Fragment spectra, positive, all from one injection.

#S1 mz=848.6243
[85.1008, 12%] "C6H13+" / [87.0439, 14%] "C4H7O2+" / [89.0592, 100%] "C4H9O2+" / [97.1006, 9%] "C7H13+" / [105.1411, 5%] / [117.0904, 16%] "C6H13O2+" / [131.0702, 5%] "C6H11O3+" / [133.0850, 61%] "C6H13O3+"
[135.1015, 6%] "C6H15O3+" / [159.1571, 5%] / [177.1106, 16%] "C8H17O4+" / [211.8014, 5%] / [221.2808, 5%] / [285.2756, 7%] / [338.2439, 6%]
Identity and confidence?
Ion C42H90NO15+, likely [M+NH4]+ of C42H86O15; structure open. Likely class: Organooxygen compounds. Estimated probability 0.78. It comes off at 11.0 min.
Possible structures for C42H86O15 [M+NH4]+ (probability): CCCCCCCCCCCCCCOCCOCCOCCOCCOCCOCCOCCOCCOCCOCCOCCOCCOCCOCCO: 47%; not listed: 53%

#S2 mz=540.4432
[83.0852, 4%] / [85.1008, 18%] "C6H13+" / [87.0436, 4%] / [89.0592, 100%] / [97.1006, 5%] "C7H13+" / [99.1162, 2%] / [107.0696, 3%] / [111.1161, 3%]
[113.0590, 3%] / [117.0902, 5%] "C6H13O2+" / [130.0855, 2%] / [133.0851, 59%] / [177.1110, 19%] / [221.1370, 3%] / [239.1477, 2%] / [283.1734, 2%]
[285.2769, 7%] "C18H37O2+" / [327.1995, 10%] "C14H31O8+" / [329.3033, 5%] / [523.4173, 14%] "C28H59O8+ (loss of NH3)"
What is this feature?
[M+NH4]+ of C28H58O8; a weak lead is CCCCCCCCCCCCCCOCCOCCOCCOCCOCCOCCOCCO or something close to it. Likely class: Organooxygen compounds. Estimated probability 0.53. It comes off at 11.1 min.
Possible structures for C28H58O8 [M+NH4]+ (probability): CCCCCCCCCCCCCCOCCOCCOCCOCCOCCOCCOCCO: 53%; not listed: 47%

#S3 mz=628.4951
[83.0851, 5%] "C6H11+" / [85.1007, 17%] "C6H13+" / [87.0436, 5%] "C4H7O2+" / [89.0592, 100%] "C4H9O2+" / [97.1006, 6%] "C7H13+" / [99.1162, 2%] / [107.0697, 3%] / [111.1162, 4%]
[117.0904, 8%] "C6H13O2+" / [125.1316, 2%] / [130.0860, 3%] / [131.0694, 2%] / [133.0851, 56%] "C6H13O3+" / [177.1110, 20%] "C8H17O4+" / [221.1360, 4%] / [285.2771, 8%] "C18H37O2+"
[329.3034, 4%] "C20H41O3+" / [415.2517, 5%] "C18H39O10+" / [611.4692, 8%] "C32H67O10+ (loss of NH3)" / [628.4939, 3%] "precursor"
Annotation?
[M+NH4]+ of C32H66O10; a weak lead is CCCCCCCCCCCCCCOCCOCCOCCOCCOCCOCCOCCOCCOCCO or something close to it. Likely class: Organooxygen compounds. Estimated probability 0.62. It comes off at 11.1 min.
Possible structures for C32H66O10 [M+NH4]+ (probability): CCCCCCCCCCCCCCOCCOCCOCCOCCOCCOCCOCCOCCOCCO: 62%; not listed: 38%

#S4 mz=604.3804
[87.0435, 34%] "C4H7O2+" / [121.0639, 17%] "C8H9O+" / [163.0743, 13%] "C10H11O2+" / [177.1262, 100%] "C12H17O+" / [207.1002, 60%] "C12H15O3+" / [219.1366, 8%] "C14H19O2+" / [263.1625, 62%] "C16H23O3+" / [475.2297, 3%]
What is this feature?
Likely Cc1cc(CCC(=O)OCCOCCOCCOC(=O)CCc2cc(C)c(O)c(C(C)(C)C)c2)cc(C(C)(C)C)c1O (C34H50O8, [M+NH4]+). Likely class: Benzene and substituted derivatives. Estimated probability 0.85. It comes off at 10.9 min.
Possible structures for C34H50O8 [M+NH4]+ (probability): Cc1cc(CCC(=O)OCCOCCOCCOC(=O)CCc2cc(C)c(O)c(C(C)(C)C)c2)cc(C(C)(C)C)c1O: 85%; not listed: 15%

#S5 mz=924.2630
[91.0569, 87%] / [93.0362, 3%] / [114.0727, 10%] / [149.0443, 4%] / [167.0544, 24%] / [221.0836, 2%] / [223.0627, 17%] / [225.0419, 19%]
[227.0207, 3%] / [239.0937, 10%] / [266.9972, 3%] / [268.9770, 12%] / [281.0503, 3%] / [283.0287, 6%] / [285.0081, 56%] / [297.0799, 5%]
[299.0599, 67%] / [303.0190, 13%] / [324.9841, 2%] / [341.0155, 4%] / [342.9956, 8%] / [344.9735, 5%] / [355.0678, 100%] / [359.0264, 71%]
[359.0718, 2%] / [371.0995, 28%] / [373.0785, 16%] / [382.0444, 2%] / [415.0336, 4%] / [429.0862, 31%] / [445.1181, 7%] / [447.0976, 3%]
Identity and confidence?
Likely siloxane background ion. Estimated probability 0.95. It comes off at 10.9 min.

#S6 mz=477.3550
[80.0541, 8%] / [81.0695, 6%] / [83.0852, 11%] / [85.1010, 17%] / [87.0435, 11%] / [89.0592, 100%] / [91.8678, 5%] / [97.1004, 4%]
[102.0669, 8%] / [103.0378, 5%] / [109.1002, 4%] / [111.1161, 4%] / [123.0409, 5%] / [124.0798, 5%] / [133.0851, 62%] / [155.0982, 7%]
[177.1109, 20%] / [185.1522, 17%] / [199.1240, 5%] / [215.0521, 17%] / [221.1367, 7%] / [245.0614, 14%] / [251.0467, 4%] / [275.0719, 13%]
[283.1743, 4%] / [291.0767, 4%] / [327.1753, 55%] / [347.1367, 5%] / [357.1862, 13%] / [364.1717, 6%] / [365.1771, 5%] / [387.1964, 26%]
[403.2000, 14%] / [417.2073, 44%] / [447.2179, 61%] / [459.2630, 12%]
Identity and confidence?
Tentative composition C29H49O5+. It comes off at 11.0 min.

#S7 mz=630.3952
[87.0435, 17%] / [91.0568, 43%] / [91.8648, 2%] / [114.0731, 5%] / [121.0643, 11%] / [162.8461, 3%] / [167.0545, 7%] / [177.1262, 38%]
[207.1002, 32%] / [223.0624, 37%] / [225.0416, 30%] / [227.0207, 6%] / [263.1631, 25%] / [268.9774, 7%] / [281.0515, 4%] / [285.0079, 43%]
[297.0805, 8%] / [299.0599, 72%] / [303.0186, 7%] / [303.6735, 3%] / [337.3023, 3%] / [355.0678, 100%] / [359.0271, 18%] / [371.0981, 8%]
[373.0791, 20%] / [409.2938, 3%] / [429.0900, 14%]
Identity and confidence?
Tentative composition C36H56NO8+. It comes off at 10.9 min.

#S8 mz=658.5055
[83.0852, 4%] / [85.1008, 16%] "C6H13+" / [87.0436, 12%] "C4H7O2+" / [89.0592, 100%] "C4H9O2+" / [91.8657, 5%] / [97.1007, 4%] / [107.0696, 4%] / [111.1163, 4%]
[117.0902, 9%] "C6H13O2+" / [125.1318, 2%] / [130.0852, 3%] / [131.0698, 3%] / [133.0852, 60%] "C6H13O3+" / [177.1112, 21%] "C8H17O4+" / [177.1266, 10%] "C12H17O+" / [191.2136, 2%]
[207.1005, 4%] / [221.1358, 2%] / [239.1488, 2%] / [263.1629, 5%] "C16H23O3+" / [271.2622, 5%] "C17H35O2+" / [283.1722, 4%] / [315.2886, 5%] / [317.1714, 10%] "C19H25O4+"
[459.2764, 2%] / [641.4770, 7%] "C33H69O11+ (loss of NH3)" / [658.5066, 4%] "precursor"
Best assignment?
[M+NH4]+ of C33H68O11; a weak lead is C13-Alcohol-10-ethoxylate, CCCCCCCCCCCCCOCCOCCOCCOCCOCCOCCOCCOCCOCCOCCO or something close to it. Likely class: Organooxygen compounds. Estimated probability 0.52. It comes off at 10.9 min.
Possible structures for C33H68O11 [M+NH4]+ (probability): C13-Alcohol-10-ethoxylate, CCCCCCCCCCCCCOCCOCCOCCOCCOCCOCCOCCOCCOCCOCCO: 41%; CC(C)CCCCCCCCCCOCCOCCOCCOCCOCCOCCOCCOCCOCCOCCO: 5%; not listed: 54%

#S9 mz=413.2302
[80.9474, 2%] / [81.0695, 4%] "C6H9+" / [83.0850, 3%] "C6H11+" / [100.0155, 2%] / [100.0549, 2%] / [103.0384, 10%] "C4H7O3+" / [123.0407, 4%] "C5H8NaO2+" / [123.1163, 4%] "C9H15+"
[124.1197, 4%] / [129.9691, 4%] / [155.1422, 13%] "C10H19O+" / [156.1455, 12%] / [173.1540, 2%] / [174.1539, 2%] / [185.1525, 8%] "C11H21O2+" / [186.1557, 16%]
[188.9817, 12%] "C4H6NaO5S+" / [193.0829, 2%] "C9H14NaO3+" / [204.1651, 3%] / [209.0780, 2%] / [216.1664, 4%] / [237.0709, 3%] / [242.0935, 24%] / [301.1062, 48%] "C12H22NaO5S+"
[301.1396, 4%] / [345.2357, 4%] / [372.1642, 12%] / [413.2307, 100%] "precursor"
What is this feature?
Tentative composition C20H38NaO5S+. A better scan would help confirm this. Estimated probability 0.72. It comes off at 10.9 min.

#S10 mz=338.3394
[79.0540, 6%] "C6H7+" / [81.0695, 36%] "C6H9+" / [83.0851, 46%] "C6H11+" / [85.0645, 11%] "C5H9O+" / [85.1008, 13%] "C6H13+" / [86.0596, 9%] "C4H8NO+" / [93.0693, 15%] "C7H9+" / [95.0849, 38%] "C7H11+"
[97.0642, 13%] "C6H9O+" / [97.1006, 46%] "C7H13+" / [100.0749, 17%] "C5H10NO+" / [107.0847, 17%] "C8H11+" / [109.1007, 24%] "C8H13+" / [111.0797, 13%] "C7H11O+" / [111.1159, 27%] "C8H15+" / [114.0908, 17%] "C6H12NO+"
[121.1004, 27%] "C9H13+" / [123.1162, 14%] "C9H15+" / [125.0950, 16%] "C8H13O+" / [125.1317, 10%] "C9H17+" / [128.1063, 7%] "C7H14NO+" / [135.1158, 27%] "C10H15+" / [137.1320, 6%] "C10H17+" / [139.1101, 8%] "C9H15O+"
[141.1267, 7%] "C9H17O+" / [142.1220, 6%] "C8H16NO+" / [149.1317, 17%] "C11H17+" / [163.1470, 9%] "C12H19+" / [171.1367, 22%] / [181.1577, 5%] "C12H21O+" / [184.8878, 9%] / [268.2604, 7%]
[299.0620, 7%] / [303.3029, 32%] "C22H39+ (loss of H2O + NH3)" / [321.3137, 33%] "C22H41O+ (loss of NH3)" / [338.3397, 100%] "precursor"
What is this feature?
Ion C22H44NO+, likely [M+H]+ of C22H43NO; structure open. Likely class: Fatty Acyls. Estimated probability 0.96. It comes off at 11.0 min.

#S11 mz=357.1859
[81.0696, 4%] "C6H9+" / [83.0852, 10%] "C6H11+" / [91.0572, 2%] / [95.0849, 2%] / [96.0882, 2%] / [97.1004, 4%] "C7H13+" / [100.0751, 2%] / [109.1008, 2%]
[111.1161, 2%] / [123.0412, 2%] / [123.1158, 2%] / [125.1319, 2%] / [155.1422, 2%] / [159.0639, 3%] "C7H11O4+" / [185.1529, 6%] "C11H21O2+" / [209.0777, 3%]
[297.0927, 15%] / [297.1652, 12%] "C14H26NaO5+ (loss of C2H4O2)" / [304.3052, 4%] / [311.3112, 2%] / [322.3169, 5%] / [327.1758, 71%] "C15H28NaO6+ (loss of CH2O)" / [339.3437, 16%] / [357.1863, 100%] "precursor"
What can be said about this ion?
Tentative composition C16H30NaO7+. Estimated probability 0.60. It comes off at 11.0 min.

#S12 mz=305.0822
[90.9761, 20%] / [95.0855, 1%] / [103.0384, 13%] "C4H7O3+" / [121.1007, 1%] / [129.9867, 8%] / [185.0406, 3%] "C6H10NaO5+" / [215.0514, 17%] "C7H12NaO6+ (loss of C3H6O3)" / [245.0617, 30%] "C8H14NaO7+ (loss of C2H4O2)"
[265.7908, 1%] / [275.0721, 29%] "C9H16NaO8+ (loss of CH2O)" / [275.1022, 2%] / [287.2004, 1%] / [305.0825, 100%] "precursor"
Annotation?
Tentative composition C10H18NaO9+. Estimated probability 0.62. It comes off at 10.9 min.

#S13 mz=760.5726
[83.0856, 4%] / [85.1008, 16%] "C6H13+" / [87.0440, 12%] "C4H7O2+" / [89.0593, 100%] "C4H9O2+" / [91.8676, 3%] / [97.1009, 4%] "C7H13+" / [111.1181, 3%] / [117.0908, 9%] "C6H13O2+"
[125.9561, 3%] / [133.0851, 55%] "C6H13O3+" / [177.1110, 18%] "C8H17O4+" / [241.2534, 3%] / [250.7585, 3%] / [285.2784, 5%] / [391.7817, 3%] / [419.3098, 3%]
[464.2420, 3%] / [464.3209, 3%] / [760.5805, 7%] "precursor"
Best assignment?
[M+NH4]+ of C38H78O13; a weak lead is CCCCCCCCCCCCCCOCCOCCOCCOCCOCCOCCOCCOCCOCCOCCOCCOCCO or something close to it. Likely class: Organooxygen compounds. Estimated probability 0.62. It comes off at 11.1 min.
Possible structures for C38H78O13 [M+NH4]+ (probability): CCCCCCCCCCCCCCOCCOCCOCCOCCOCCOCCOCCOCCOCCOCCOCCOCCO: 62%; not listed: 38%

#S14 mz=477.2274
[81.0692, 1%] "C6H9+" / [83.0849, 4%] "C6H11+" / [85.1009, 2%] "C6H13+" / [89.0592, 6%] "C4H9O2+" / [91.8680, 2%] / [95.0848, 1%] "C7H11+" / [103.0382, 4%] "C4H7O3+" / [123.0410, 2%] "C5H8NaO2+"
[133.0850, 4%] "C6H13O3+" / [137.0574, 1%] / [155.1426, 2%] "C10H19O+" / [177.1110, 2%] "C8H17O4+" / [181.0818, 1%] "C8H14NaO3+" / [185.0407, 3%] "C6H10NaO5+" / [185.1528, 4%] "C11H21O2+" / [215.0512, 8%] "C7H12NaO6+"
[245.0620, 7%] "C8H14NaO7+" / [251.0458, 2%] / [252.0484, 2%] / [275.0713, 3%] "C9H16NaO8+" / [291.0770, 2%] / [294.9869, 2%] / [297.1646, 3%] "C14H26NaO5+" / [305.0813, 2%] "C10H18NaO9+"
[308.1105, 2%] / [327.1757, 29%] "C15H28NaO6+" / [347.1382, 5%] / [357.1863, 5%] "C16H30NaO7+" / [364.1754, 2%] / [365.1749, 2%] "C14H30NaO9+" / [387.1963, 13%] "C17H32NaO8+ (loss of C3H6O3)" / [403.1993, 8%]
[417.2069, 22%] "C18H34NaO9+ (loss of C2H4O2)" / [447.2177, 23%] "C19H36NaO10+ (loss of CH2O)" / [459.2623, 5%] / [477.2273, 100%] "precursor"
What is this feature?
Tentative composition C20H38NaO11+. Estimated probability 0.66. It comes off at 11.0 min.

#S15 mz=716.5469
[83.0854, 5%] "C6H11+" / [85.1008, 22%] "C6H13+" / [87.0436, 11%] "C4H7O2+" / [89.0592, 100%] "C4H9O2+" / [91.8674, 4%] / [96.9556, 3%] / [97.1010, 8%] "C7H13+" / [99.1163, 4%]
[107.0697, 4%] / [111.1155, 3%] / [117.0905, 9%] "C6H13O2+" / [125.1320, 3%] / [130.0858, 3%] / [133.0851, 59%] "C6H13O3+" / [135.1007, 2%] / [161.1154, 3%]
[177.1115, 21%] "C8H17O4+" / [241.2496, 2%] / [285.2775, 6%] "C18H37O2+" / [304.9204, 3%] / [329.3031, 3%] / [535.1160, 3%] / [601.5504, 3%] / [609.3321, 5%]
[699.5168, 4%]
Annotation?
[M+NH4]+ of C36H74O12; a weak lead is CCCCCCCCCCCCCCOCCOCCOCCOCCOCCOCCOCCOCCOCCOCCOCCO or something close to it. Likely class: Organooxygen compounds. Estimated probability 0.53. It comes off at 11.1 min.
Possible structures for C36H74O12 [M+NH4]+ (probability): CCCCCCCCCCCCCCOCCOCCOCCOCCOCCOCCOCCOCCOCCOCCOCCO: 53%; not listed: 47%

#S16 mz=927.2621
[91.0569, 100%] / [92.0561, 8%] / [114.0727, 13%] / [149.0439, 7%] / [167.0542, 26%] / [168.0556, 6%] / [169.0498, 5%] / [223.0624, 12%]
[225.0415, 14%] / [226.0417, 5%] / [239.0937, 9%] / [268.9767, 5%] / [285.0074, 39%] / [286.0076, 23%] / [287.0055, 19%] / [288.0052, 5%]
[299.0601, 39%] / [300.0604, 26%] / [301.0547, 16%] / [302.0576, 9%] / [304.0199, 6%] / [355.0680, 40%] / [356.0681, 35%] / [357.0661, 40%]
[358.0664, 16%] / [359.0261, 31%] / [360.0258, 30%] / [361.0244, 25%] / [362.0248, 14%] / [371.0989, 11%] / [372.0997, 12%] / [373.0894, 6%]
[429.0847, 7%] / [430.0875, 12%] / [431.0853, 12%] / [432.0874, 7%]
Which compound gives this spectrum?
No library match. Formula: undetermined. It comes off at 10.9 min.

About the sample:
Mass spectrometer: Q Exactive
Run type: blank
Study: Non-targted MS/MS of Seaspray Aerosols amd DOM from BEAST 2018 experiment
